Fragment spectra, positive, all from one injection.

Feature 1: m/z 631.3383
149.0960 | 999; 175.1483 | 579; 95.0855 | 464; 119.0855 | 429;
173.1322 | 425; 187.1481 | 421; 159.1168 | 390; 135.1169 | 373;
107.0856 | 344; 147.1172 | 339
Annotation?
By mass alone: 173.1322 C13H17+, 159.1168 C12H15+, 147.1172 C11H15+, 135.1169 C10H15+, 119.0855 C9H11+, 107.0856 C8H11+, 95.0855 C7H11+. Ranked ion formulas (unconfirmed): C35H52O8P+ 0.14. Retention time: 4.0 min.

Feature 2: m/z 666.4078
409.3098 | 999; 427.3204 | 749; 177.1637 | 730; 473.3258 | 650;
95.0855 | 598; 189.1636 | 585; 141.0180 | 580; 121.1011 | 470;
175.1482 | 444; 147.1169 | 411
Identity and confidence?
By mass alone: 147.1169 C11H15+, 121.1011 C9H13+, 95.0855 C7H11+. Retention time: 4.2 min.

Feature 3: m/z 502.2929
502.2950 | 999 C27H45NNaO4S+ precursor; 177.0543 | 208 C10H9O3+; 118.0861 | 159 C5H12NO2+; 107.0854 | 128 C8H11+;
173.1321 | 121 C13H17+; 85.0284 | 112 C4H5O2+; 95.0855 | 112 C7H11+; 159.1169 | 112 C12H15+;
121.1015 | 108 C9H13+; 81.0700 | 104 C6H9+
Best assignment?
Best ion formula, uncertain: C27H45NNaO4S+. Another ion of the same compound would help confirm this. Retention time: 4.2 min.

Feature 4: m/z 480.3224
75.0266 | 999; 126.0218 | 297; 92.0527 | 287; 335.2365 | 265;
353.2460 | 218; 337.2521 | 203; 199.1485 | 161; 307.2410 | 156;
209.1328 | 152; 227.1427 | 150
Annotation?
Unknown. Retention time: 4.2 min.

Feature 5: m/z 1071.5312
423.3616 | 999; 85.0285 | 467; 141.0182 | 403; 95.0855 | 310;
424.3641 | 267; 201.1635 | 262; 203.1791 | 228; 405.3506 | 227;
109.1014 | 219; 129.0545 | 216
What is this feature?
By mass alone: 109.1014 C8H13+, 95.0855 C7H11+, 85.0285 C4H5O2+. Retention time: 4.2 min.

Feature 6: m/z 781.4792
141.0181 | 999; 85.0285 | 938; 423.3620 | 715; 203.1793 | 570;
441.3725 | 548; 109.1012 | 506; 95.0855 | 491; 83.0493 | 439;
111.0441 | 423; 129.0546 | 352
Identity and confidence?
By mass alone: 109.1012 C8H13+, 95.0855 C7H11+, 85.0285 C4H5O2+. Retention time: 4.3 min.

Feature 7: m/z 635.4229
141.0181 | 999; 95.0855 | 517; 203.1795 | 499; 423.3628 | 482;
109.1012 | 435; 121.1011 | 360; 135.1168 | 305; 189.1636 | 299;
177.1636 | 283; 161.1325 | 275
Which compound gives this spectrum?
By mass alone: 161.1325 C12H17+, 135.1168 C10H15+, 121.1011 C9H13+, 109.1012 C8H13+, 95.0855 C7H11+. Retention time: 4.3 min.

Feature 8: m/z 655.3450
479.3134 | 999 C29H44NaO4+; 165.0912 | 432 C10H13O2+; 480.3171 | 257; 655.3458 | 181 C35H52NaO10+ precursor;
95.0856 | 59 C7H11+; 91.9251 | 46; 187.1478 | 44 C14H19+; 81.0700 | 44 C6H9+;
479.2451 | 39; 109.1010 | 39
What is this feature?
C35H52NaO10+; most likely C35H52O10 as [M+Na]+. No structure assigned. Another ion of the same compound would help confirm this. Retention time: 4.4 min.

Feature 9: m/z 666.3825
427.3201 | 999 C28H43O3+; 455.3145 | 574 C29H43O4+; 409.3098 | 502 C28H41O2+; 141.0182 | 455 C6H5O4+;
473.3259 | 448 C29H45O5+; 161.1324 | 357 C12H17+; 95.0855 | 332 C7H11+; 189.1636 | 328 C14H21+;
191.1429 | 307 C13H19O+; 147.1167 | 299 C11H15+
Identity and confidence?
C35H56NO11+; most likely C35H52O11 as [M+NH4]+. No structure assigned. Retention time: 4.5 min.

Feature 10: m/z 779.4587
141.0181 | 999 C6H5O4+; 85.0285 | 816 C4H5O2+; 439.3568 | 787 C30H47O2+; 129.0546 | 498 C6H9O3+;
95.0854 | 485 C7H11+; 83.0494 | 485 C5H7O+; 111.0442 | 476 C6H7O2+; 421.3474 | 450 C30H45O+;
245.1897 | 430 C17H25O+; 219.1742 | 389 C15H23O+
Which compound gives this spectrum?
Best ion formula, uncertain: C42H67O13+. Retention time: 4.5 min.

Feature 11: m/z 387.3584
352.3212 | 999 C22H42NO2+ (H2O + NH3 lost); 369.3475 | 978 C22H45N2O2+ (H2O lost); 387.3574 | 697 C22H47N2O3+ precursor; 72.0811 | 625 C4H10N+;
353.3240 | 222; 370.3521 | 194; 95.0856 | 127 C7H11+; 81.0701 | 99 C6H9+;
109.1010 | 90 C8H13+; 229.1075 | 74
What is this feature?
Best ion formula, uncertain: C22H47N2O3+. Retention time: 4.5 min.

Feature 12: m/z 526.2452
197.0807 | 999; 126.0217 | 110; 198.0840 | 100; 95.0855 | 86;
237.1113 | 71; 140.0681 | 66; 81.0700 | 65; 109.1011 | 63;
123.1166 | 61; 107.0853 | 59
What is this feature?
By mass alone: 123.1166 C9H15+, 109.1011 C8H13+, 107.0853 C8H11+, 95.0855 C7H11+, 81.0700 C6H9+. Retention time: 4.6 min.

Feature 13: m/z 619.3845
425.3415 | 999 C29H45O2+; 443.3517 | 994 C29H47O3+; 97.0648 | 828 C6H9O+; 159.1169 | 424 C12H15+;
367.2995 | 421 C26H39O+; 193.1586 | 369 C13H21O+; 177.1639 | 356 C13H21+; 175.1481 | 350 C13H19+;
95.0855 | 342 C7H11+; 189.1637 | 333 C14H21+
What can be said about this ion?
Best ion formula, uncertain: C35H55O9+. Retention time: 4.6 min.

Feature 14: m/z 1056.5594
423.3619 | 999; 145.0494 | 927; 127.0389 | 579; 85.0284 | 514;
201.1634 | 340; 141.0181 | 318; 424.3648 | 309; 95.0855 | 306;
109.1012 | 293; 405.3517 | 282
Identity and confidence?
By mass alone: 109.1012 C8H13+, 95.0855 C7H11+, 85.0284 C4H5O2+. Retention time: 4.6 min.

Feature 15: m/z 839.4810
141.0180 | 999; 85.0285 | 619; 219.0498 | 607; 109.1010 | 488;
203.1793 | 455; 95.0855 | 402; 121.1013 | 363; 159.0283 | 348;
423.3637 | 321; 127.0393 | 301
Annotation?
By mass alone: 127.0393 C6H7O3+, 121.1013 C9H13+, 109.1010 C8H13+, 95.0855 C7H11+, 85.0285 C4H5O2+. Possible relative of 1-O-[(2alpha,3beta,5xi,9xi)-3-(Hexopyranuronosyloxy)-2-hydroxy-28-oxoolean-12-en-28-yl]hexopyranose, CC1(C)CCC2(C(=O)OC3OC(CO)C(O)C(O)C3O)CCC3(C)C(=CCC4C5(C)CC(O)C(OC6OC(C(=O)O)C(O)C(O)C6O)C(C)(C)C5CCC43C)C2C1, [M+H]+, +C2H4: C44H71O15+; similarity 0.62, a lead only. Retention time: 4.7 min.

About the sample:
Source: Mus musculus
Mass spectrometer: Q Exactive
Method: C18 UHPLC, Q Exactive, positive mode
Material: feces
Strain: C57BL/6N
Study: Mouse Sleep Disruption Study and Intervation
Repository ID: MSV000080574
